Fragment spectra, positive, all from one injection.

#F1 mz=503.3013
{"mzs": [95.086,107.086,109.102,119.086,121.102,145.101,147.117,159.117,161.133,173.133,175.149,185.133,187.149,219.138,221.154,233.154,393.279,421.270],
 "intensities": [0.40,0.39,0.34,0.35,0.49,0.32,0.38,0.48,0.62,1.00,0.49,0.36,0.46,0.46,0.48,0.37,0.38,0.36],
 "ion": ["C7H11+","C8H11+","C8H13+","C9H11+","C9H13+","C11H13+","C11H15+","C12H15+","C12H17+","C13H17+","C13H19+","C14H17+","C14H19+","C14H19O2+","C14H21O2+","C15H21O2+","C27H37O2+",""]}
Assignment: Ion C29H43O7+, likely [M+H]+ of C29H42O7; structure open. Eluted at 14.0 min.

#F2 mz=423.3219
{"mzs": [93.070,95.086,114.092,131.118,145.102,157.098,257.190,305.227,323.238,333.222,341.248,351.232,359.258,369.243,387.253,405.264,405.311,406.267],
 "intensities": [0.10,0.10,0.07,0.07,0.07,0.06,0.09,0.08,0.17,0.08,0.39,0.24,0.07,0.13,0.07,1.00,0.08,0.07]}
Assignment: Tentative composition C24H43N2O4+. A better scan would help confirm this. Much of the strong signal is not assigned to this ion. Eluted at 14.0 min.

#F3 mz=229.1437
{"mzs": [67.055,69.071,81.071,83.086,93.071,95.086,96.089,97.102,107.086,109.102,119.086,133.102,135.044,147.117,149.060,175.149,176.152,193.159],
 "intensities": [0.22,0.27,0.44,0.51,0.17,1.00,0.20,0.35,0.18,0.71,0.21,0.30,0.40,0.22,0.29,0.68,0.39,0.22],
 "ion": ["C5H7+","C5H9+","C6H9+","C6H11+","C7H9+","C7H11+","","C7H13+","C8H11+","C8H13+","C9H11+","C10H13+ loss of C2H8O4","","C11H15+ loss of CH6O4","C9H9O2+ loss of C3H12O2","","",""]}
Assignment: Likely the lipid FA 12:2;O2 (C12H20O4, [M+H]+). Eluted at 14.0 min.

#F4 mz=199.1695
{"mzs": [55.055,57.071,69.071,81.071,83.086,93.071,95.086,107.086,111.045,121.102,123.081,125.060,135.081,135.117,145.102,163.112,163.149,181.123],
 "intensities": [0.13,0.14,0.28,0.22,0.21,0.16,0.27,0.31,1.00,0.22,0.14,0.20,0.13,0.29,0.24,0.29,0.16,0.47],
 "ion": ["C4H7+","C4H9+","C5H9+","C6H9+","C6H11+","C7H9+","C7H11+","C8H11+ loss of C4H12O2","","C9H13+ loss of C3H10O2","","","","C10H15+ loss of C2H8O2","","","C12H19+ loss of 2 H2O",""]}
Assignment: Ion C12H23O2+, likely [M+H]+ of C12H22O2; structure open. Eluted at 14.1 min.

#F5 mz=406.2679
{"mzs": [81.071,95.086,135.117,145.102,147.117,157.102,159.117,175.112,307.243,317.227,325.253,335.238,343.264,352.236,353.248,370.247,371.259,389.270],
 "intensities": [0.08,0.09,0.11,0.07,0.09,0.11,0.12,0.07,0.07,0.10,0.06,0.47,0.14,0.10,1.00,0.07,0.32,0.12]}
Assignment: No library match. Formula: undetermined. Fragments with one fitting formula: 159.117 C12H15+, 157.102 C12H13+, 147.117 C11H15+, 145.102 C11H13+, 135.117 C10H15+, 95.086 C7H11+, 81.071 C6H9+. Eluted at 14.2 min.

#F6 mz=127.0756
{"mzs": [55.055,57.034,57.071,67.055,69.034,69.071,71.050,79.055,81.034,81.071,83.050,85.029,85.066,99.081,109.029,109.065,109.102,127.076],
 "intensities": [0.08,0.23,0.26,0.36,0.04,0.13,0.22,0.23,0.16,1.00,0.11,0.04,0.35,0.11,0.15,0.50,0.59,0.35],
 "ion": ["C4H7+ loss of C3H4O2","C3H5O+ loss of C4H6O","C4H9+ loss of C3H2O2","C5H7+ loss of C2H4O2","C4H5O+ loss of C3H6O","C5H9+ loss of C2H2O2","C4H7O+ loss of C3H4O","C6H7+ loss of CH4O2","C5H5O+ loss of C2H6O","C6H9+ loss of CH2O2","C5H7O+ loss of C2H4O","C4H5O2+ loss of C3H6","C5H9O+ loss of C2H2O","C6H11O+ loss of CO","","C7H9O+ loss of H2O","","precursor"]}
Assignment: Ion C7H11O2+, likely [M+H]+ of C7H10O2; structure open. Eluted at 13.9 min.

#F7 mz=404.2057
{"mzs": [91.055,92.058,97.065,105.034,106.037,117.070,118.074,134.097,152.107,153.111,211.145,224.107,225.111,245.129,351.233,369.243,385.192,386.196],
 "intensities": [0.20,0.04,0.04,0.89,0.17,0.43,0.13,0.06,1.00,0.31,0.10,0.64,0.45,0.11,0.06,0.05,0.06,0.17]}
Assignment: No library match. Formula: undetermined. Neutral losses: H2O to 386.196. Fragments with one fitting formula: 134.097 C9H12N+, 117.070 C9H9+, 91.055 C7H7+. Often a marker: 91.055 (benzyl or tropylium); isomers are possible. Eluted at 14.2 min.

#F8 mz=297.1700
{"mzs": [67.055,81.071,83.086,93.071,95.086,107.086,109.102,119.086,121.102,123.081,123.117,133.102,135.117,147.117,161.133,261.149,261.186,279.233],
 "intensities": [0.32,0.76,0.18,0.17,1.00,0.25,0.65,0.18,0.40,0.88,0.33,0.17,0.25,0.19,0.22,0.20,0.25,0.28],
 "ion": ["C5H7+","C6H9+","C6H11+","C7H9+","C7H11+","C8H11+","C8H13+","C9H11+","C9H13+","C8H11O+","C9H15+","C10H13+","C10H15+","C11H15+","C12H17+","C16H21O3+ loss of 2 H2O","",""]}
Assignment: Composition C16H25O5+; not identified further. A better scan would help confirm this. Eluted at 14.0 min.

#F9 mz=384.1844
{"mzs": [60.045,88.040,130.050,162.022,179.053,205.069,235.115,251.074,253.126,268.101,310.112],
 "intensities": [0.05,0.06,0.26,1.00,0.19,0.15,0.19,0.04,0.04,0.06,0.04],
 "ion": ["C2H6NO+","C3H6NO2+","C5H8NO3+","C5H8NO3S+","C10H11OS+","C12H13OS+","C14H19OS+","C13H15O3S+","C14H21O2S+","C13H18NO3S+","C15H20NO4S+ loss of C4H10O"]}
Assignment: Ion C19H30NO5S+, likely [M+H]+ of C19H29NO5S; structure open. Class: Carboxylic acids and derivatives. Eluted at 14.3 min.

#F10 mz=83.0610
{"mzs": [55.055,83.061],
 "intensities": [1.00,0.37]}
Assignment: Composition C4H7N2+; not identified further. A better scan would help confirm this. Eluted at 14.2 min.

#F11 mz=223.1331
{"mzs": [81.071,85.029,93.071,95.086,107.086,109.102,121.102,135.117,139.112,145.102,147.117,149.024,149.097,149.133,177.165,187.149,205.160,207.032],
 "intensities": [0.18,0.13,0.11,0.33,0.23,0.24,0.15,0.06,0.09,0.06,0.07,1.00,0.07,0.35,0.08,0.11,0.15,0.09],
 "ion": ["C6H9+","C4H5O2+","C7H9+","C7H11+","C8H11+","C8H13+","C9H13+","C10H15+ loss of C3H4O3","C9H15O+ loss of C4H4O2","C11H13+ loss of C2H6O3","C11H15+ loss of C2H4O3","","C10H13O+ loss of C3H6O2","C11H17+ loss of C2H2O3","","","",""]}
Assignment: Ion C13H19O3+, likely [M+H]+ of C13H18O3; structure open. Eluted at 14.0 min.

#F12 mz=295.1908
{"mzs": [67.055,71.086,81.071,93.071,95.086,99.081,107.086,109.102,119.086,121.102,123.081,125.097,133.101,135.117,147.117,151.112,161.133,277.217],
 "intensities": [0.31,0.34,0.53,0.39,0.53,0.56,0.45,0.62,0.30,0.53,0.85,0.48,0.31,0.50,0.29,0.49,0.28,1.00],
 "ion": ["C5H7+","C5H11+","C6H9+","C7H9+","C7H11+","C6H11O+","C8H11+","C8H13+","C9H11+","C9H13+","C8H11O+","C8H13O+","C10H13+","C10H15+","C11H15+","C10H15O+","C12H17+",""]}
Assignment: Tentative composition C17H27O4+. Eluted at 13.9 min.

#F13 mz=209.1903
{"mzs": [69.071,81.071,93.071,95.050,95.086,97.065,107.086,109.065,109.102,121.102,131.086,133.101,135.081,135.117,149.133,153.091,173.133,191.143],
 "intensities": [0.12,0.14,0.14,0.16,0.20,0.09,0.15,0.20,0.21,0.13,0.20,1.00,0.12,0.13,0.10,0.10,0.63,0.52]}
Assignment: Ion C14H25O+, likely [M+H]+ of C14H24O; structure open. Much of the strong signal is not assigned to this ion. Eluted at 14.1 min.

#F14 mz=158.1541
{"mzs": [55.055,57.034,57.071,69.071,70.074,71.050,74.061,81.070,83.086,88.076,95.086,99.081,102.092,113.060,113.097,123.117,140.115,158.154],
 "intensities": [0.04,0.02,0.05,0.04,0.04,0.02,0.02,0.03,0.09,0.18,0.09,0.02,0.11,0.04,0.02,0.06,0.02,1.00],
 "ion": ["C4H7+","C3H5O+","C4H9+","C5H9+ loss of C4H11NO","","C4H7O+ loss of C5H13N","C3H8NO+ loss of C6H12","C6H9+ loss of C3H11NO","C6H11+ loss of C3H9NO","C4H10NO+ loss of C5H10","C7H11+ loss of C2H9NO","C6H11O+ loss of C3H9N","C5H12NO+ loss of C4H8","","C7H13O+ loss of C2H7N","C9H15+ loss of H2O + NH3","","precursor"]}
Assignment: Ion C9H20NO+, likely [M+H]+ of C9H19NO; structure open. Eluted at 14.0 min.
Structure candidates for C9H19NO [M+H]+, most likely first: Nonanamide, CCCCCCCCC(N)=O 0.41; other 0.59

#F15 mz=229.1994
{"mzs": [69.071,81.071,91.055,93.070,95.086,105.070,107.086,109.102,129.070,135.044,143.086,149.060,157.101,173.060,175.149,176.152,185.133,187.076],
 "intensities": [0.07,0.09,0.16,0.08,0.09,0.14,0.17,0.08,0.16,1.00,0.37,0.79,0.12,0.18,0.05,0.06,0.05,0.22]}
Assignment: Composition C13H26NO2+; not identified further. The selected precursor is its M+1 isotope peak. Eluted at 14.0 min.

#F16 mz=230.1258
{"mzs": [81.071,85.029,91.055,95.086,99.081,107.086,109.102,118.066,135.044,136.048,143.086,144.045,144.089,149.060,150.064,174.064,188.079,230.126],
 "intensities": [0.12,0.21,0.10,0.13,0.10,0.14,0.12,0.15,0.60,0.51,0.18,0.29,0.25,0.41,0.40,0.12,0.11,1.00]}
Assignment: Composition C15H17O2+; not identified further. The selected precursor is its M+1 isotope peak. Eluted at 14.0 min.

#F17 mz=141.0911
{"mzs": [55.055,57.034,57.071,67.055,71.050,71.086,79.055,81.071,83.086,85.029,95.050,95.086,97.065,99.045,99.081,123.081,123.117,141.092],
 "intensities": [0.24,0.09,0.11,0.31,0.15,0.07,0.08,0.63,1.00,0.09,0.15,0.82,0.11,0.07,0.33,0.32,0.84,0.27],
 "ion": ["C4H7+ loss of C4H6O2","C3H5O+ loss of C5H8O","C4H9+ loss of C4H4O2","C5H7+ loss of C3H6O2","C4H7O+ loss of C4H6O","C5H11+ loss of C3H2O2","C6H7+ loss of C2H6O2","C6H9+ loss of C2H4O2","C6H11+ loss of C2H2O2","C4H5O2+ loss of C4H8","C6H7O+ loss of C2H6O","C7H11+ loss of CH2O2","C6H9O+ loss of C2H4O","C5H7O2+ loss of C3H6","C6H11O+ loss of C2H2O","C8H11O+ loss of H2O","","precursor"]}
Assignment: Ion C8H13O2+, likely [M+H]+ of C8H12O2; structure open. Eluted at 14.0 min.

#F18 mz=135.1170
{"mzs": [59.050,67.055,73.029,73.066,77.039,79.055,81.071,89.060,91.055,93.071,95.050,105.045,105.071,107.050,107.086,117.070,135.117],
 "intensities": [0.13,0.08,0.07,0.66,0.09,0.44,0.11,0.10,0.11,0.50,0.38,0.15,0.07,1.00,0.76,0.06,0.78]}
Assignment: Composition C10H15+; not identified further. Eluted at 14.0 min.

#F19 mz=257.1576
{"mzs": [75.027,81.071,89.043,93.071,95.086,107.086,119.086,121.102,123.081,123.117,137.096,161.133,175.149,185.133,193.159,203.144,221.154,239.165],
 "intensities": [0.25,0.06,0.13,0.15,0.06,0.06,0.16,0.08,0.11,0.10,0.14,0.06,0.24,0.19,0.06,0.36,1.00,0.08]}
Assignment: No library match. Ranked ion formulas (unconfirmed): C14H25O2S+ 0.87. If C14H25O2S+: main product ions: 221.154 C14H21O2+, 203.144 C14H19O+, 193.159 C13H21O+, 185.133 C14H17+, 175.149 C13H19+, 161.133 C12H17+, 137.096 C9H13O+, 123.117 C9H15+, 123.081 C8H11O+, 121.102 C9H13+, 119.086 C9H11+, 107.086 C8H11+, 95.086 C7H11+, 93.071 C7H9+, 89.043 C4H9S+, 81.071 C6H9+, 75.027 C3H7S+. Eluted at 14.3 min.

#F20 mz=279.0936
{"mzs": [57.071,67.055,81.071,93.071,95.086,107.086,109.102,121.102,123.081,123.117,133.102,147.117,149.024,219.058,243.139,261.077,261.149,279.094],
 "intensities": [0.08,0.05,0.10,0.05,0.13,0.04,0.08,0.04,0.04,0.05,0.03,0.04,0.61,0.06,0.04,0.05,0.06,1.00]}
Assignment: Tentative composition C18H16OP+. Eluted at 14.3 min.

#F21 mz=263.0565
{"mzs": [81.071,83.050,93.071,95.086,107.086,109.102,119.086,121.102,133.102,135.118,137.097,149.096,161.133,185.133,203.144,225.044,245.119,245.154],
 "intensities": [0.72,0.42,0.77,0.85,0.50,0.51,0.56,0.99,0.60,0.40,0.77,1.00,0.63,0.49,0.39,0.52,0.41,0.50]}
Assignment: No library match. Formula: undetermined. Fragments with one fitting formula: 119.086 C9H11+, 93.071 C7H9+, 83.050 C5H7O+. Eluted at 13.9 min.

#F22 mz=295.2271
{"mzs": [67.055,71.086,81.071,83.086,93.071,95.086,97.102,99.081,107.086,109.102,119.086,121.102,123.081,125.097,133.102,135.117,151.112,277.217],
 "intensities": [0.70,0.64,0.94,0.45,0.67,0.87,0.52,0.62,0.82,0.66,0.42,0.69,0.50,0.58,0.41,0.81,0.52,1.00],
 "ion": ["C5H7+","C5H11+","C6H9+","C6H11+","C7H9+","C7H11+","C7H13+","C6H11O+","C8H11+","C8H13+","C9H11+","C9H13+","C8H11O+","C8H13O+","C10H13+","C10H15+","C10H15O+","C18H29O2+ loss of H2O"]}
Assignment: Ion C18H31O3+, likely [M+H]+ of C18H30O3; structure open. Class: Fatty Acyls. Eluted at 14.1 min.

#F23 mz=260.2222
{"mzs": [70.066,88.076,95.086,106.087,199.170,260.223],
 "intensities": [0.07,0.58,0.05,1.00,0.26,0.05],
 "ion": ["C4H8N+","C4H10NO+","C7H11+","C4H12NO2+ from *N(CCO)CCO","C12H23O2+ loss of C2H7NO","precursor"]}
Assignment: Likely N,N-bis(2-hydroxyethyl)decanamide, CCCCCCCCCC(=O)N(CCO)CCO (C14H29NO3, [M+H]+). Class: Fatty Acyls. Eluted at 14.0 min.
Structure candidates for C14H29NO3 [M+H]+, most likely first: N,N-bis(2-hydroxyethyl)decanamide, CCCCCCCCCC(=O)N(CCO)CCO 0.77; other 0.23

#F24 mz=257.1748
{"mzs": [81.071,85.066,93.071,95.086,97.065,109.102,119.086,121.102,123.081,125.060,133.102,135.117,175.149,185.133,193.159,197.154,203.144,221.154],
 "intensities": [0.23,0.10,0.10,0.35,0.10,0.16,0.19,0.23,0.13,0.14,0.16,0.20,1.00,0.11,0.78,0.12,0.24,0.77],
 "ion": ["C6H9+","C5H9O+","C7H9+","C7H11+","C6H9O+","C8H13+","C9H11+","C9H13+","C8H11O+","C7H9O2+","C10H13+","C10H15+","C13H19+ loss of CH6O4","C14H17+ loss of H8O4","C13H21O+ loss of CH2O2 + H2O","C12H21O2+ loss of C2H4O2","C14H19O+ loss of 3 H2O","C14H21O2+ loss of 2 H2O"]}
Assignment: Tentatively the lipid FA 14:2;O2 (C14H24O4, [M+H]+). Eluted at 14.0 min.

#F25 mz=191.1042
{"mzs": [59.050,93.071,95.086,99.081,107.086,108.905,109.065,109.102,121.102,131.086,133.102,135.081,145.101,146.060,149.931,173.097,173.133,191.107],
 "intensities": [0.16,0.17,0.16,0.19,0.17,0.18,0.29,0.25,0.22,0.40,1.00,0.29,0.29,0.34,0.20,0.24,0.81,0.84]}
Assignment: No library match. Formula: undetermined. Fragments with one fitting formula: 121.102 C9H13+, 109.102 C8H13+, 109.065 C7H9O+, 107.086 C8H11+, 99.081 C6H11O+, 95.086 C7H11+, 93.071 C7H9+, 59.050 C3H7O+. Eluted at 14.1 min.

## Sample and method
Organism or sample type: Mus musculus
Mass spectrometer: Q-Exactive
Study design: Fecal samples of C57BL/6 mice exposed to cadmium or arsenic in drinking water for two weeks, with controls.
Sample metadata: strain: C57BL/6; method: nanoLC Q-Exactive positive DDA; material: feces; time: 2 weeks exposure; medium: drinking water
Study: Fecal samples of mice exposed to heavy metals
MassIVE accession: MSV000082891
